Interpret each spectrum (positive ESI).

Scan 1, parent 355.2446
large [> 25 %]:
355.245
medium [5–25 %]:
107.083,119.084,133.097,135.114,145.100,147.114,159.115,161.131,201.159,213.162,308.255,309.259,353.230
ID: Best ion formula, uncertain: C20H35O5+. A better scan would help confirm this. Elutes at 278 s.

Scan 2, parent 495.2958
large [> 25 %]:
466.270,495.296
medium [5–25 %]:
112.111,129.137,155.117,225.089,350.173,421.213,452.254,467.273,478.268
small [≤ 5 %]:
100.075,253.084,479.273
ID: Ion C28H39N4O4+, likely [M+H]+ of C28H38N4O4; structure open. Elutes at 167 s.
Possible structures for C28H38N4O4 [M+H]+ (probability): 8% O=C1CC2NCCCNCCCCN(CCCN1)C(=O)CCc1ccc(O)c(c1)Oc1ccc2cc1 (in silico) | 3% O=C1CC2NCCCNCCCCN(CCCN1)C(=O)C(Cc1ccc(O)cc1)c1cc2ccc1O (in silico) | 89% other
Peaks: 495.296: precursor | 478.268: C28H36N3O4+ (NH3 lost) | 350.173: C22H24NO3+ (C6H15N3O lost) | 253.084: C16H13O3+ | 225.089: C15H13O2+ | 155.117: C8H15N2O+ | 129.137: C7H17N2+ | 112.111: C7H14N+ | 100.075: C5H10NO+

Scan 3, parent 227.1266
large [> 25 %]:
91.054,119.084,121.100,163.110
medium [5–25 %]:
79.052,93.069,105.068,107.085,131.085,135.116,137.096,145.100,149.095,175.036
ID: Ion C12H19O4+, likely [M+H]+ of C12H18O4; structure open. Elutes at 177 s.
Peaks: 163.110: C11H15O+ (CH2O2 + H2O lost) | 149.095: C10H13O+ (C2H6O3 lost) | 145.100: C11H13+ (CH6O4 lost) | 135.116: C10H15+ (C2H4O4 lost) | 131.085: C10H11+ (C2H8O4 lost) | 121.100: C9H13+ (C3H6O4 lost) | 119.084: C9H11+ (C3H8O4 lost) | 107.085: C8H11+ (C4H8O4 lost) | 93.069: C7H9+ (C5H10O4 lost) | 91.054: C7H7+ (C5H12O4 lost)

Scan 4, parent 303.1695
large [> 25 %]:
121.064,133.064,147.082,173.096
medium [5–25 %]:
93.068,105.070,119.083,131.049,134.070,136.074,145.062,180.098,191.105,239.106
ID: Best ion formula, uncertain: C17H23N2O3+. Elutes at 208 s.
Peaks: 239.106: C16H15O2+ (CH8N2O lost) | 191.105: C12H15O2+ (C5H8N2O lost) | 173.096: C12H13O+ (C5H10N2O2 lost) | 136.074: C8H10NO+ (C9H13NO2 lost) | 133.064: C9H9O+ (C8H14N2O2 lost) | 131.049: C9H7O+ (C8H16N2O2 lost) | 121.064: C8H9O+ (C9H14N2O2 lost) | 105.070: C8H9+ (C9H14N2O3 lost)

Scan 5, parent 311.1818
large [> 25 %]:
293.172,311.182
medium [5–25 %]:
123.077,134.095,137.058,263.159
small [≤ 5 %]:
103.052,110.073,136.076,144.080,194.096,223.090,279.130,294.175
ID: Best ion formula, uncertain: C15H28NaO5+. A better scan would help confirm this. Elutes at 172 s.
Peaks: 311.182: precursor | 293.172: C15H26NaO4+ (H2O lost) | 263.159: C14H24NaO3+ (CH4O2 lost) | 137.058: C8H9O2+ (C7H19NaO3 lost) | 123.077: C6H12NaO+ (C9H16O4 lost) | 103.052: C8H7+

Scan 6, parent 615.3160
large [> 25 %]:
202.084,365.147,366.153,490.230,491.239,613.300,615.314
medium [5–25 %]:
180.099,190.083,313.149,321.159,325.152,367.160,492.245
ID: [M+Na]+ of C33H44N4O6; best candidate, uncertain: Urobilinogen, CCC1=C(C)C(Cc2[nH]c(Cc3[nH]c(CC4NC(=O)C(C)=C4CC)c(C)c3CCC(=O)O)c(CCC(=O)O)c2C)NC1=O. Likely class: Tetrapyrroles and derivatives. Elutes at 247 s.
Possible structures for C33H44N4O6 [M+Na]+ (probability): 60% Urobilinogen, CCC1=C(C)C(Cc2[nH]c(Cc3[nH]c(CC4NC(=O)C(C)=C4CC)c(C)c3CCC(=O)O)c(CCC(=O)O)c2C)NC1=O | 5% CCC1=C(C)C(Cc2[nH]c(Cc3[nH]c(CC4NC(=O)C(CC)=C4C)c(C)c3CCC(=O)O)c(CCC(=O)O)c2C)NC1=O | 35% other
Peaks: 615.314: precursor | 366.153: C22H21N3NaO+ | 202.084: C12H12NO2+ | 190.083: C9H13NNaO2+

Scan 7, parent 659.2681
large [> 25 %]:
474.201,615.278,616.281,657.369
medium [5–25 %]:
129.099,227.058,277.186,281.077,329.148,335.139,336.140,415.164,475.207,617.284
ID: Ion formula C33H40N4NaO9+; adduct and structure open. Another ion of the same compound would help confirm this. Elutes at 208 s.

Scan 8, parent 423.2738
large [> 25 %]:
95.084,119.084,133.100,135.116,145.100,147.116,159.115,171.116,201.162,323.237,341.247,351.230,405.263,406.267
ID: Ion C24H39O6+, likely [M+H]+ of C24H38O6; structure open. Elutes at 305 s.
Peaks: 351.230: C24H31O2+ (H8O4 lost) | 341.247: C23H33O2+ (CH6O4 lost) | 201.162: C15H21+ | 171.116: C13H15+ | 159.115: C12H15+ | 147.116: C11H15+ | 145.100: C11H13+ | 135.116: C10H15+ | 133.100: C10H13+ | 119.084: C9H11+ | 95.084: C7H11+

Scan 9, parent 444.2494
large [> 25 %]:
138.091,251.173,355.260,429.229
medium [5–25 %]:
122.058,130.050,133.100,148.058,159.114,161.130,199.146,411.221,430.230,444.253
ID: By mass alone: 161.130 C12H17+, 138.091 C8H12NO+, 133.100 C10H13+. Elutes at 296 s.

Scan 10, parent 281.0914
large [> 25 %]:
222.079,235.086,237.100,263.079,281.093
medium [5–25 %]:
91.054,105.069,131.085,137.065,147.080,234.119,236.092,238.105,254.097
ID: Neutral losses: H2O to 263.079, CO2 to 237.100. By mass alone: 131.085 C10H11+, 105.069 C8H9+, 91.054 C7H7+. Elutes at 188 s.

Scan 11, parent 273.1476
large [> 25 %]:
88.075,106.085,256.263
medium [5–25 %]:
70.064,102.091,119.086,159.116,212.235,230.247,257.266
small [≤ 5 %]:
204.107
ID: By mass alone: 159.116 C12H15+, 106.085 C4H12NO2+, 102.091 C5H12NO+, 88.075 C4H10NO+, 70.064 C4H8N+. Elutes at 309 s.

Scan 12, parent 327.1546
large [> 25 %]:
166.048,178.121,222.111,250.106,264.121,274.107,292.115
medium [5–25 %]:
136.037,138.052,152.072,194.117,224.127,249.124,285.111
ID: Ion C15H23N2O6+, likely [M+H]+ of C15H22N2O6; structure open. Elutes at 188 s.
Peaks: 292.115: C15H18NO5+ (H2O + NH3 lost) | 264.121: C14H18NO4+ (CH5NO2 lost) | 250.106: C13H16NO4+ (C2H7NO2 lost) | 224.127: C12H18NO3+ (C3H5NO3 lost) | 222.111: C12H16NO3+ (C3H7NO3 lost) | 178.121: C11H16NO+ (C4H7NO5 lost) | 166.048: C8H8NO3+ (C7H15NO3 lost) | 136.037: C7H6NO2+ (C8H17NO4 lost)

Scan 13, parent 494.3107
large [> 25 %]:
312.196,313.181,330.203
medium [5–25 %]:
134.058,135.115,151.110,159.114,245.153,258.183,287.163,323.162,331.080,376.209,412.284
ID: Best ion formula, uncertain: C27H44NO7+. This spectrum alone may not be enough to confirm it. Elutes at 270 s.

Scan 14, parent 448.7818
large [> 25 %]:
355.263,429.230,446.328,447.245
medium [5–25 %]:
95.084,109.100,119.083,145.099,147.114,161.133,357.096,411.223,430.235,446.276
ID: By mass alone: 109.100 C8H13+. Elutes at 298 s.

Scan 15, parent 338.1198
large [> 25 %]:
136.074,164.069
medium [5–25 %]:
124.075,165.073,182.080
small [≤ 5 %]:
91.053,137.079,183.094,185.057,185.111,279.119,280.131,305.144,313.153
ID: Ranked ion formulas (unconfirmed): C14H21NNaO7+ (79% of fragment height). Elutes at 208 s.

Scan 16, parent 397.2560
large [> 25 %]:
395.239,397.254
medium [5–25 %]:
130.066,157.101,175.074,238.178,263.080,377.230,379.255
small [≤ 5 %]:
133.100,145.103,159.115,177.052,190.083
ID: By mass alone: 133.100 C10H13+. Elutes at 249 s.

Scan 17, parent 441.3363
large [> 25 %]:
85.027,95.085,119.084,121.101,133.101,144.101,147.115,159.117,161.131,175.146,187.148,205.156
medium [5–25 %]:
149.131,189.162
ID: Best ion formula, uncertain: C29H45O3+. Elutes at 328 s.
Peaks: 205.156: C14H21O+ | 189.162: C14H21+ | 175.146: C13H19+ | 161.131: C12H17+ | 149.131: C11H17+ | 147.115: C11H15+ | 133.101: C10H13+ | 121.101: C9H13+ | 119.084: C9H11+ | 95.085: C7H11+ | 85.027: C4H5O2+

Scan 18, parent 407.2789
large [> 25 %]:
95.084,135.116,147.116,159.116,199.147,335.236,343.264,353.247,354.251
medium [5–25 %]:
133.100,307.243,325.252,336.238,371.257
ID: Best ion formula, uncertain: C24H39O5+. Likely class: Steroids and steroid derivatives. Elutes at 315 s.
Peaks: 371.257: C24H35O3+ (2 H2O lost) | 335.236: C24H31O+ (H8O4 lost) | 199.147: C15H19+ | 159.116: C12H15+ | 147.116: C11H15+ | 135.116: C10H15+ | 133.100: C10H13+ | 95.084: C7H11+

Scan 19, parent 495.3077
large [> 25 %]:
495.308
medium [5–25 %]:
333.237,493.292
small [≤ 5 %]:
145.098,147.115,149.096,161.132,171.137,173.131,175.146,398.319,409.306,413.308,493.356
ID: Neutral losses: C3H2O3 to 409.306. By mass alone: 173.131 C13H17+, 147.115 C11H15+. Elutes at 325 s.

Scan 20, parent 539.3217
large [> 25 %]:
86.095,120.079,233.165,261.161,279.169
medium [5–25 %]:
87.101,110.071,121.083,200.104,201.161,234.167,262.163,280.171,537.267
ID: Ion C30H43N4O5+, likely [M+H]+ of C30H42N4O5; structure open. Elutes at 255 s.
Peaks: 279.169: C15H23N2O3+ | 261.161: C20H21+ | 201.161: C15H21+ | 200.104: C13H14NO+ | 120.079: C8H10N+ | 86.095: C5H12N+

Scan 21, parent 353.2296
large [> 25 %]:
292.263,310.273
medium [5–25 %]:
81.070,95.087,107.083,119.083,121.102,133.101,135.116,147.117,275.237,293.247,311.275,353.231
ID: Best ion formula, uncertain: C20H33O5+. This spectrum alone may not be enough to confirm it. Some main peaks are unassigned, so the spectrum may be mixed. Elutes at 301 s.

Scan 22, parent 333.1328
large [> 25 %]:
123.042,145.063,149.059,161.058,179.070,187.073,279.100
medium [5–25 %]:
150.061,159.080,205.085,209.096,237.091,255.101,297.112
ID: Best ion formula, uncertain: C18H21O6+. Elutes at 175 s.
Peaks: 279.100: C18H15O3+ (3 H2O lost) | 255.101: C16H15O3+ (C2H6O3 lost) | 205.085: C12H13O3+ (C6H8O3 lost) | 187.073: C12H11O2+ (C6H10O4 lost) | 179.070: C10H11O3+ (C8H10O3 lost) | 161.058: C10H9O2+ (C8H12O4 lost) | 159.080: C11H11O+ (C7H10O5 lost) | 149.059: C9H9O2+ (C9H12O4 lost) | 145.063: C10H9O+ (C8H12O5 lost) | 123.042: C7H7O2+

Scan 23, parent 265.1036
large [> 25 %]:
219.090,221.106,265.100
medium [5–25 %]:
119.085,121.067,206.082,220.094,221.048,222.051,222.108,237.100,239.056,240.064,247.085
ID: Ion formula C12H18NaO5+; adduct and structure open. Another ion of the same compound would help confirm this. Some main peaks are unassigned, so the spectrum may be mixed. Elutes at 178 s.

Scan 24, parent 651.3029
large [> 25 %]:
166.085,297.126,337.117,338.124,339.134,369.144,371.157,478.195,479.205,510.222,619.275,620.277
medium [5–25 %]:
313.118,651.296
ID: Ion C34H43N4O9+, likely [M+H]+ of C34H42N4O9; structure open. Likely class: Tetrapyrroles and derivatives. Elutes at 223 s.
Possible structures for C34H42N4O9 [M+H]+ (probability): 17% COC(=O)C1C(=O)c2c([nH]c(CC3NC(=O)C(C)=C3CCO)c2C)C1c1[nH]c(CC2NC(=O)C(CCO)=C2C)c(C)c1CCC(=O)O (in silico) | 83% other
Peaks: 651.296: precursor | 619.275: C33H39N4O8+ (CH4O lost) | 371.157: C20H23N2O5+ | 338.124: C22H16N3O+ | 166.085: C9H12NO2+

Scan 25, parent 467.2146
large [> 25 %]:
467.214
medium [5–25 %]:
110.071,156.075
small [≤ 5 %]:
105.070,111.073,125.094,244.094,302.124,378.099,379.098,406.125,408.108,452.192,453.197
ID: Ion formula C24H32N2NaO6+; adduct and structure open. Another ion of the same compound would help confirm this. Elutes at 221 s.

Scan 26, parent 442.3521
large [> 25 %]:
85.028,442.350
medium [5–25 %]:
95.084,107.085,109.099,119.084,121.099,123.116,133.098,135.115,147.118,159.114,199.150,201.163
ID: Ion formula C25H48NO5+; adduct and structure open. Likely class: Fatty Acyls. A better scan would help confirm this. Elutes at 329 s.
Peaks: 442.350: precursor | 201.163: C15H21+ | 135.115: C10H15+ | 123.116: C9H15+ | 119.084: C9H11+ | 109.099: C8H13+ | 107.085: C8H11+ | 95.084: C7H11+ | 85.028: C4H5O2+

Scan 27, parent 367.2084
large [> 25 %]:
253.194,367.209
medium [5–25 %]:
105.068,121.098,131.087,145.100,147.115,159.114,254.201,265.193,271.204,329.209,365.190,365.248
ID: Best ion formula, uncertain: C18H32NaO6+. This spectrum alone may not be enough to confirm it. Elutes at 230 s.

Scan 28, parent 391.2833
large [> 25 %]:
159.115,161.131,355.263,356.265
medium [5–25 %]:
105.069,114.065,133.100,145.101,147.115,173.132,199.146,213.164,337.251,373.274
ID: Ion formula C24H39O4+; adduct and structure open. Likely class: Steroids and steroid derivatives. Elutes at 327 s.
Peaks: 337.251: C24H33O+ (3 H2O lost) | 199.146: C15H19+ (C9H20O4 lost) | 173.132: C13H17+ | 161.131: C12H17+ | 159.115: C12H15+ | 147.115: C11H15+ | 145.101: C11H13+ | 133.100: C10H13+ | 105.069: C8H9+

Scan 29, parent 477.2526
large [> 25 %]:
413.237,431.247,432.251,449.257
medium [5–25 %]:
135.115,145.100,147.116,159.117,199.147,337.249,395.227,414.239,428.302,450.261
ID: By mass alone: 147.116 C11H15+, 145.100 C11H13+, 135.115 C10H15+. Elutes at 322 s.

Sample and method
Organism: Mus musculus
Acquired on: maXis
Study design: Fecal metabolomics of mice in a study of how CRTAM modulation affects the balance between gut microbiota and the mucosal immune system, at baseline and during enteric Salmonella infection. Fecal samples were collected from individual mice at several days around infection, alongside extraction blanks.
Extract: 50% methanol
Method: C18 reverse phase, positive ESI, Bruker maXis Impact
Time: day 10
Health: healthy
Treatment: Salmonella infection
Sex: female
Material: feces
Dataset: SEED - Mouse Fecal Samples
Keywords: mouse, fecal, CMI, SEED
